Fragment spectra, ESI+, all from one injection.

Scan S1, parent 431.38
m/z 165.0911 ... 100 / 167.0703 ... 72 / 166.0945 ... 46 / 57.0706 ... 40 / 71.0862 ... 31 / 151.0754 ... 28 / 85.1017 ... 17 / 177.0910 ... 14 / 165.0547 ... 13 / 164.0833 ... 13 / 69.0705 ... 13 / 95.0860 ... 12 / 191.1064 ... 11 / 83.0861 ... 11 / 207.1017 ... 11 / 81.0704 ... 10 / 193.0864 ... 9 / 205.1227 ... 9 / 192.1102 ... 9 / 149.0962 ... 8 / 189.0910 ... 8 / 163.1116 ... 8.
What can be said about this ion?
By mass alone: 149.0962 C10H13O+, 95.0860 C7H11+, 85.1017 C6H13+, 83.0861 C6H11+, 81.0704 C6H9+, 71.0862 C5H11+, 69.0705 C5H9+, 57.0706 C4H9+. It comes off at 542 s.

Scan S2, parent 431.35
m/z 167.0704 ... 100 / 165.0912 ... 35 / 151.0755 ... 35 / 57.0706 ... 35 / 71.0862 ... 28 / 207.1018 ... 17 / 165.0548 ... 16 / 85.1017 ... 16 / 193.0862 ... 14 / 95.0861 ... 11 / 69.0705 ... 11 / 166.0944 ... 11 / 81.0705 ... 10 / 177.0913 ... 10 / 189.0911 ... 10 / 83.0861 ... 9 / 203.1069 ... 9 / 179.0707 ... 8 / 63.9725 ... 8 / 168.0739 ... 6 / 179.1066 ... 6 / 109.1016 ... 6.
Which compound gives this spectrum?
By mass alone: 109.1016 C8H13+, 95.0861 C7H11+, 85.1017 C6H13+, 83.0861 C6H11+, 81.0705 C6H9+, 71.0862 C5H11+, 69.0705 C5H9+, 57.0706 C4H9+. It comes off at 544 s.

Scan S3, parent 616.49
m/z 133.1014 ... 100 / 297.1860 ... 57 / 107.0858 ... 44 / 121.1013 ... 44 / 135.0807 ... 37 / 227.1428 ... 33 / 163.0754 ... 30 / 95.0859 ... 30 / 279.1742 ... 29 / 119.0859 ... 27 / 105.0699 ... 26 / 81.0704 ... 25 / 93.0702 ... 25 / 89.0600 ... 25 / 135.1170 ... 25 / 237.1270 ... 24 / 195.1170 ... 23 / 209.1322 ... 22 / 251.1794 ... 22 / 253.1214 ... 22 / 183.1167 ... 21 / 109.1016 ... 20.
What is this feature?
By mass alone: 135.1170 C10H15+, 135.0807 C9H11O+, 133.1014 C10H13+, 119.0859 C9H11+, 109.1016 C8H13+, 107.0858 C8H11+, 105.0699 C8H9+, 95.0859 C7H11+, 93.0702 C7H9+, 89.0600 C4H9O2+, 81.0704 C6H9+. It comes off at 537 s.

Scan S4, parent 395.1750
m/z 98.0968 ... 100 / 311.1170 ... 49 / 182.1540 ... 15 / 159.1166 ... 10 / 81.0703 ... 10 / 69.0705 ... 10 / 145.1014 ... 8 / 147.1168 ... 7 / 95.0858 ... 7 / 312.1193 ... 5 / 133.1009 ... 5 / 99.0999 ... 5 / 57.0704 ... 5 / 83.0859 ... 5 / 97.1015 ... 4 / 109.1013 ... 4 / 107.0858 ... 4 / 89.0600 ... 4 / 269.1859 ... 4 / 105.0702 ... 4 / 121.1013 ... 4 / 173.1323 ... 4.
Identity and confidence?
By mass alone: 159.1166 C12H15+, 147.1168 C11H15+, 145.1014 C11H13+, 133.1009 C10H13+, 98.0968 C6H12N+, 95.0858 C7H11+, 81.0703 C6H9+, 69.0705 C5H9+, 57.0704 C4H9+. It comes off at 546 s.

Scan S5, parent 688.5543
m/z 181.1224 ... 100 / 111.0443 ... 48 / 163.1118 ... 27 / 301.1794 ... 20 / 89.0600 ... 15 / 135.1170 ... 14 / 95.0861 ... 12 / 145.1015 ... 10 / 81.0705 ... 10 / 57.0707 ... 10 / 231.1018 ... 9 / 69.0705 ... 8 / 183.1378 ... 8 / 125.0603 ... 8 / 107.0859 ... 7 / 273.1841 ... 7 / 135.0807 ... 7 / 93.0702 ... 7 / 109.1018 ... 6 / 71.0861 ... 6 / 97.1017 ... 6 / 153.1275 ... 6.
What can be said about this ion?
By mass alone: 145.1015 C11H13+, 135.1170 C10H15+, 135.0807 C9H11O+, 125.0603 C7H9O2+, 111.0443 C6H7O2+, 109.1018 C8H13+, 107.0859 C8H11+, 97.1017 C7H13+, 95.0861 C7H11+, 93.0702 C7H9+, 89.0600 C4H9O2+, 81.0705 C6H9+, 71.0861 C5H11+, 69.0705 C5H9+, 57.0707 C4H9+. It comes off at 543 s.

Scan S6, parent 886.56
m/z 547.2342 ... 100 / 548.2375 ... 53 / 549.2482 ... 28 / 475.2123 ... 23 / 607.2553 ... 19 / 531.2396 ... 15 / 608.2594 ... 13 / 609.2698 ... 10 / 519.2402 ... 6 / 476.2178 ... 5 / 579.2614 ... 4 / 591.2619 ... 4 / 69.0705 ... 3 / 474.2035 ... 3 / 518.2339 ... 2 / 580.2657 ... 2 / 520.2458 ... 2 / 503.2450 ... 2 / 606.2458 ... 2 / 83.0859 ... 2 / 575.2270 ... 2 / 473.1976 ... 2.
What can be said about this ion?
Likely formula C55H72N4O6 ([M+H]+, ion C55H73N4O6+). The selected precursor is its M+1 isotope peak. It comes off at 546 s.

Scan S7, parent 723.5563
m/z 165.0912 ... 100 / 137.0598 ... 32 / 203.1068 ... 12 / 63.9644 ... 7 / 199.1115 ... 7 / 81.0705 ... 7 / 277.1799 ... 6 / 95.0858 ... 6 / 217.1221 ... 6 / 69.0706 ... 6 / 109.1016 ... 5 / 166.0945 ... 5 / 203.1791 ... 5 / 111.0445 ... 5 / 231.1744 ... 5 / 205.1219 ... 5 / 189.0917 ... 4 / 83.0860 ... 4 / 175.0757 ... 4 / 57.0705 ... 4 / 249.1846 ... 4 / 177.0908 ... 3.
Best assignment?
By mass alone: 109.1016 C8H13+, 95.0858 C7H11+, 81.0705 C6H9+, 69.0706 C5H9+. It comes off at 544 s.

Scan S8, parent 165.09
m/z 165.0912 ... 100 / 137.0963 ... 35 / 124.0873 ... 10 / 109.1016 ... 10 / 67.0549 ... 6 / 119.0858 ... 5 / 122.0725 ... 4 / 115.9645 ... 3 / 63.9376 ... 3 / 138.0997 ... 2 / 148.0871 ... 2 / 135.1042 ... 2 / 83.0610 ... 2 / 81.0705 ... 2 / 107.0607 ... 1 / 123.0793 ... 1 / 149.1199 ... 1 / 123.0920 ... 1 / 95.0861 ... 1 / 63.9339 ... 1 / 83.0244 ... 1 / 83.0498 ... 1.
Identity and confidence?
By mass alone: 148.0871 C8H10N3+, 137.0963 C9H13O+, 124.0873 C6H10N3+, 119.0858 C9H11+, 109.1016 C8H13+, 67.0549 C5H7+. It comes off at 541 s.

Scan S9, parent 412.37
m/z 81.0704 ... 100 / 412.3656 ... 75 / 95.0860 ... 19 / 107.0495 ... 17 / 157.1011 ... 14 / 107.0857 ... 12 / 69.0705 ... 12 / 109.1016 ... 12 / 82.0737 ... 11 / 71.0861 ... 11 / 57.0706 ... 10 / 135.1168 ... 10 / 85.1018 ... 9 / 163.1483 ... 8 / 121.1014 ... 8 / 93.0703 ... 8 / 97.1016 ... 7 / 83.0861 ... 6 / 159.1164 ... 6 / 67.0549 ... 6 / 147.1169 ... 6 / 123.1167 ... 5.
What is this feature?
By mass alone: 163.1483 C12H19+, 159.1164 C12H15+, 157.1011 C12H13+, 147.1169 C11H15+, 135.1168 C10H15+, 123.1167 C9H15+, 109.1016 C8H13+, 107.0857 C8H11+, 107.0495 C7H7O+, 97.1016 C7H13+, 95.0860 C7H11+, 93.0703 C7H9+, 85.1018 C6H13+, 83.0861 C6H11+, 81.0704 C6H9+, 71.0861 C5H11+, 69.0705 C5H9+, 67.0549 C5H7+, 57.0706 C4H9+. It comes off at 546 s.

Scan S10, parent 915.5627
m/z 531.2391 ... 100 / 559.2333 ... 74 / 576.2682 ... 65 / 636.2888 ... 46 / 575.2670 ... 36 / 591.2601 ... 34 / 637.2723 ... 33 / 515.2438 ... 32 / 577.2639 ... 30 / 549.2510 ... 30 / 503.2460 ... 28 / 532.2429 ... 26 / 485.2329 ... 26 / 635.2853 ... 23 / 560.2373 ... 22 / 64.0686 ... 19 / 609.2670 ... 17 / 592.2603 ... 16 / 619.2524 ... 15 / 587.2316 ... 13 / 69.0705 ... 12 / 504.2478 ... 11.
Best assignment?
By mass alone: 69.0705 C5H9+. It comes off at 539 s.

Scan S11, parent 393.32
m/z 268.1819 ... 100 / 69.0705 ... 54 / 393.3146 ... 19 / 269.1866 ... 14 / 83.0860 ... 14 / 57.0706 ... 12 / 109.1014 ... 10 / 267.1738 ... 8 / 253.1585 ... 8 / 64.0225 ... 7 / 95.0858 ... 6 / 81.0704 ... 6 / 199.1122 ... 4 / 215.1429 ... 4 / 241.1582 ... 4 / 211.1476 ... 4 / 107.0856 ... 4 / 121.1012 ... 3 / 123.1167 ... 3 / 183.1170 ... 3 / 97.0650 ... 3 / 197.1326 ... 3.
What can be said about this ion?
By mass alone: 109.1014 C8H13+, 95.0858 C7H11+, 83.0860 C6H11+, 81.0704 C6H9+, 69.0705 C5H9+, 57.0706 C4H9+. It comes off at 538 s.

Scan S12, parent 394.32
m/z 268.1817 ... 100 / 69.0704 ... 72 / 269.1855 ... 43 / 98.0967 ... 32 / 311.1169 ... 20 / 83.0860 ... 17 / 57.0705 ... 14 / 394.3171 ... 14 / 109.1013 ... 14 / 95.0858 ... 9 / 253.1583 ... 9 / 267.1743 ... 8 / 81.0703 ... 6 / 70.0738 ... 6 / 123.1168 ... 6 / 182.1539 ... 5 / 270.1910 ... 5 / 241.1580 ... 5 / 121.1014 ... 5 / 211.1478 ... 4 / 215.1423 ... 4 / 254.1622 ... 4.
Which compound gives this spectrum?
By mass alone: 123.1168 C9H15+, 109.1013 C8H13+, 98.0967 C6H12N+, 95.0858 C7H11+, 83.0860 C6H11+, 81.0703 C6H9+, 69.0704 C5H9+, 57.0705 C4H9+. It comes off at 542 s.

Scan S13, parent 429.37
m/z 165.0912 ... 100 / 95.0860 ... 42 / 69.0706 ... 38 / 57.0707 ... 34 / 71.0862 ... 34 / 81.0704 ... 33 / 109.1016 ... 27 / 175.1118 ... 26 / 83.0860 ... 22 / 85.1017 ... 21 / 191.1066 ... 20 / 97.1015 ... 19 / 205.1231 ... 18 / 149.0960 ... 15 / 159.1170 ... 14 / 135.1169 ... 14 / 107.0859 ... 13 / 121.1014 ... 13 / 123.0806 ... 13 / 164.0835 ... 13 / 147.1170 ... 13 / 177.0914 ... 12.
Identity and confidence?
By mass alone: 159.1170 C12H15+, 147.1170 C11H15+, 135.1169 C10H15+, 123.0806 C8H11O+, 109.1016 C8H13+, 107.0859 C8H11+, 97.1015 C7H13+, 95.0860 C7H11+, 85.1017 C6H13+, 83.0860 C6H11+, 81.0704 C6H9+, 71.0862 C5H11+, 69.0706 C5H9+, 57.0707 C4H9+. It comes off at 539 s.

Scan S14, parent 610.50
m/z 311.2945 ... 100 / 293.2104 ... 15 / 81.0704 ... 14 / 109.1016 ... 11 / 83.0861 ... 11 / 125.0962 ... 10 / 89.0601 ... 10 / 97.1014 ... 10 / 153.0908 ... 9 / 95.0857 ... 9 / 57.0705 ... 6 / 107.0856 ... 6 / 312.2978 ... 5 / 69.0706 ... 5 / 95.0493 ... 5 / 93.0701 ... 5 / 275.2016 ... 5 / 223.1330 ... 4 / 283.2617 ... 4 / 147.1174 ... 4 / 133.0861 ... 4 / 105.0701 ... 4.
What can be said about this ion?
By mass alone: 125.0962 C8H13O+, 109.1016 C8H13+, 107.0856 C8H11+, 97.1014 C7H13+, 95.0857 C7H11+, 89.0601 C4H9O2+, 83.0861 C6H11+, 81.0704 C6H9+, 69.0706 C5H9+, 57.0705 C4H9+. It comes off at 536 s.

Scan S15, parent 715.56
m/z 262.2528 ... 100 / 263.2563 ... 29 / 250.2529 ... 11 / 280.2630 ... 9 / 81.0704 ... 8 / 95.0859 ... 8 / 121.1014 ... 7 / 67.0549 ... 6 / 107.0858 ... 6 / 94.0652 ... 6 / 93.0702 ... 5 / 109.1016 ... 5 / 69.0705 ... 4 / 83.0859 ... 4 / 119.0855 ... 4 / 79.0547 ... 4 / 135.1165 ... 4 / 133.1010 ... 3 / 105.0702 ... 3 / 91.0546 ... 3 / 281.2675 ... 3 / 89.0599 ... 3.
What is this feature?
By mass alone: 109.1016 C8H13+, 107.0858 C8H11+, 95.0859 C7H11+, 94.0652 C6H8N+, 93.0702 C7H9+, 81.0704 C6H9+, 67.0549 C5H7+. It comes off at 538 s.

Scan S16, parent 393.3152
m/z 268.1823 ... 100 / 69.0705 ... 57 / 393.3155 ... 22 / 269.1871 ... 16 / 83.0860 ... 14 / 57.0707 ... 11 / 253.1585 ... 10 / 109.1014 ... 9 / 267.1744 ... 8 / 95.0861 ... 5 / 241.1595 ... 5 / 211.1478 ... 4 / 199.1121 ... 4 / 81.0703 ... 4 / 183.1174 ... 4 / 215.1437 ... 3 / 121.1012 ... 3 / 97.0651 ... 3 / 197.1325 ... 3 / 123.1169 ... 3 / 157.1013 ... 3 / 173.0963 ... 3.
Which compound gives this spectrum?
By mass alone: 109.1014 C8H13+, 83.0860 C6H11+, 69.0705 C5H9+, 57.0707 C4H9+. It comes off at 541 s.

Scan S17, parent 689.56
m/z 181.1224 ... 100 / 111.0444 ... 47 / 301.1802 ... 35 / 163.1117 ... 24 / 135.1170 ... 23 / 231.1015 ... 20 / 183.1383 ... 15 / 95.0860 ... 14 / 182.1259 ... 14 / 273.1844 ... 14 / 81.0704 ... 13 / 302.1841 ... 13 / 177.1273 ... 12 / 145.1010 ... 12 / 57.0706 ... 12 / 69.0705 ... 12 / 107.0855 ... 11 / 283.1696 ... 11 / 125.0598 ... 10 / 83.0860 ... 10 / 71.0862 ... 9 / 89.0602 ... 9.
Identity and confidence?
By mass alone: 145.1010 C11H13+, 135.1170 C10H15+, 111.0444 C6H7O2+, 107.0855 C8H11+, 95.0860 C7H11+, 89.0602 C4H9O2+, 83.0860 C6H11+, 81.0704 C6H9+, 71.0862 C5H11+, 69.0705 C5H9+, 57.0706 C4H9+. It comes off at 543 s.

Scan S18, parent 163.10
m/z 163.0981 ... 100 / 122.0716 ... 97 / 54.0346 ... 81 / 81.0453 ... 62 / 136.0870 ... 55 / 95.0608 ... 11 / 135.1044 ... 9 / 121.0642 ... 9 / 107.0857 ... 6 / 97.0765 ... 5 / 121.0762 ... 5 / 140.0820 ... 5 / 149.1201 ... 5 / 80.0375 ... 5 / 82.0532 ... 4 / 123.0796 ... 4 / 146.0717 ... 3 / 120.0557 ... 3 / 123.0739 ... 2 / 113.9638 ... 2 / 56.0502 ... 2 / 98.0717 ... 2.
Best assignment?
By mass alone: 122.0716 C6H8N3+, 107.0857 C8H11+, 95.0608 C5H7N2+, 81.0453 C4H5N2+, 54.0346 C3H4N+. It comes off at 544 s.

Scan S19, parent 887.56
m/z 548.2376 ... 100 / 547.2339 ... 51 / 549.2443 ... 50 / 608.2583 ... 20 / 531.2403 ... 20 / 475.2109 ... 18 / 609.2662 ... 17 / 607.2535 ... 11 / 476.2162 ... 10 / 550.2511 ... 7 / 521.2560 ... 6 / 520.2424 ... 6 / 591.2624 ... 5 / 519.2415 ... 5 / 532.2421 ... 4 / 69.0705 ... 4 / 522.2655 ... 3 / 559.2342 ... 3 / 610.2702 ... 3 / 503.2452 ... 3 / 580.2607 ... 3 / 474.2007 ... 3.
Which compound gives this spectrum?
Best ion formula, uncertain: C55H73N4O6+. The selected precursor is its M+2 isotope peak. It comes off at 543 s.

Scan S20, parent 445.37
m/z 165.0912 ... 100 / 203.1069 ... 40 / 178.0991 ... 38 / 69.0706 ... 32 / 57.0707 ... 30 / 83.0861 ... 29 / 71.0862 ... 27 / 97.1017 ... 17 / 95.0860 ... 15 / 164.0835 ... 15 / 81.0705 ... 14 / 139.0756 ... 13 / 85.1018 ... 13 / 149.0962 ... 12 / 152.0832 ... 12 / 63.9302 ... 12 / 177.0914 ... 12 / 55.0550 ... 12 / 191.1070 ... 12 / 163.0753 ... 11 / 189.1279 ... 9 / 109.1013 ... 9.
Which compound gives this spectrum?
By mass alone: 149.0962 C10H13O+, 109.1013 C8H13+, 97.1017 C7H13+, 95.0860 C7H11+, 85.1018 C6H13+, 83.0861 C6H11+, 81.0705 C6H9+, 71.0862 C5H11+, 69.0706 C5H9+, 57.0707 C4H9+, 55.0550 C4H7+. It comes off at 541 s.

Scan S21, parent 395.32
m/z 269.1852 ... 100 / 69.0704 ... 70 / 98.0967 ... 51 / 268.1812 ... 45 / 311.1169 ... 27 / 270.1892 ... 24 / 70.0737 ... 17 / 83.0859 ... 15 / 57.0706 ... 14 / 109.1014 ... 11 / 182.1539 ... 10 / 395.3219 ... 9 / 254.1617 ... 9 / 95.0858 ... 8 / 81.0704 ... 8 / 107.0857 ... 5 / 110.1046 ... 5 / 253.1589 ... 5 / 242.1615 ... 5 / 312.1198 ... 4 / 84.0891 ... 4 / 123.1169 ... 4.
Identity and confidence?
By mass alone: 109.1014 C8H13+, 107.0857 C8H11+, 98.0967 C6H12N+, 95.0858 C7H11+, 83.0859 C6H11+, 81.0704 C6H9+, 69.0704 C5H9+, 57.0706 C4H9+. It comes off at 539 s.

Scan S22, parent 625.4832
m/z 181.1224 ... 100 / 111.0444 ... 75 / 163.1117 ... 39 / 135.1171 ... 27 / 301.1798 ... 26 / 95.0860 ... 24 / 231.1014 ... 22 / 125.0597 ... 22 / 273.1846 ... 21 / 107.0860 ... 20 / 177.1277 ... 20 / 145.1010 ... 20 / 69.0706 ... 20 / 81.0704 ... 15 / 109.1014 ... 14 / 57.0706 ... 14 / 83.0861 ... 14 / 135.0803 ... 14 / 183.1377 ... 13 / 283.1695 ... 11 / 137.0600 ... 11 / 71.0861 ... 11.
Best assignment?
By mass alone: 145.1010 C11H13+, 135.1171 C10H15+, 111.0444 C6H7O2+, 109.1014 C8H13+, 107.0860 C8H11+, 95.0860 C7H11+, 83.0861 C6H11+, 81.0704 C6H9+, 71.0861 C5H11+, 69.0706 C5H9+, 57.0706 C4H9+. It comes off at 543 s.

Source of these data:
Sample origin: Euphorbiaceae
Acquired on: Q-Exactive Plus
Preparation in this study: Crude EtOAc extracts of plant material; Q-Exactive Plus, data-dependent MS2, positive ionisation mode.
Extract: ethyl acetate
Material: plant crude extract
Setting: New Caledonia
Method: Q-Exactive Plus, ddMS2, positive mode
Study: New Caledonian Euphorbiaceae part1
MassIVE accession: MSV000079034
